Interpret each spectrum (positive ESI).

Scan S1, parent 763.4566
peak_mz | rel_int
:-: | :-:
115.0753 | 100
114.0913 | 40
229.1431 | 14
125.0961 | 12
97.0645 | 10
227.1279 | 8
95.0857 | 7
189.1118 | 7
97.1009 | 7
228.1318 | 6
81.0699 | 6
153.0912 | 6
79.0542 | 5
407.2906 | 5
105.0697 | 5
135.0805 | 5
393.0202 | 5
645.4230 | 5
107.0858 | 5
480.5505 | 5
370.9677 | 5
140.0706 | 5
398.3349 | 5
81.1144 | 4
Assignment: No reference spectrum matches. Formula: undetermined. Fragments with one fitting formula: 153.0912 C9H13O2+, 115.0753 C6H11O2+, 114.0913 C6H12NO+, 97.1009 C7H13+, 97.0645 C6H9O+, 95.0857 C7H11+, 81.0699 C6H9+, 79.0542 C6H7+. Retention time: 5.9 min.

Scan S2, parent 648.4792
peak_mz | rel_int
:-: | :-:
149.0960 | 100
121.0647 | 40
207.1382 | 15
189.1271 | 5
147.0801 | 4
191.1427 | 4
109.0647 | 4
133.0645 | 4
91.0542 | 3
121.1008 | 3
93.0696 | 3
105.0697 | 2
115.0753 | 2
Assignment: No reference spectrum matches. Candidate ion formulas, none certain: C45H62NO2+ (98% of fragment height). Fragments with one fitting formula: 149.0960 C10H13O+, 121.0647 C8H9O+. Retention time: 6.7 min.

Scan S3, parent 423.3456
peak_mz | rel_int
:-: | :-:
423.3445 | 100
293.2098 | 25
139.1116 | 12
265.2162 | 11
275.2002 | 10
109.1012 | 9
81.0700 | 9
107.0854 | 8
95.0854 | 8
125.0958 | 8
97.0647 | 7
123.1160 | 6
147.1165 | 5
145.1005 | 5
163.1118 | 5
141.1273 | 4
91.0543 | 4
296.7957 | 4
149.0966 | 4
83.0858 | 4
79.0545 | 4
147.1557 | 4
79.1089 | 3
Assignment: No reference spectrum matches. Candidate ion formulas, none certain: C26H47O4+ (86% of fragment height). Fragments with one fitting formula: 163.1118 C11H15O+, 149.0966 C10H13O+, 147.1165 C11H15+, 145.1005 C11H13+, 141.1273 C9H17O+, 139.1116 C9H15O+, 109.1012 C8H13+, 107.0854 C8H11+, 97.0647 C6H9O+, 95.0854 C7H11+, 91.0543 C7H7+, 83.0858 C6H11+, 81.0700 C6H9+, 79.0545 C6H7+. Retention time: 7.8 min.

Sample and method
Source given for the study: Homo sapiens
Mass spectrometer: Q Exactive
Preparation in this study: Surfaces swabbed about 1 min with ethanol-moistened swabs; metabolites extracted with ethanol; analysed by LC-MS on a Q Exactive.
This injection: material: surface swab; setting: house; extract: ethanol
Project: Homechem LCMS data
Tags: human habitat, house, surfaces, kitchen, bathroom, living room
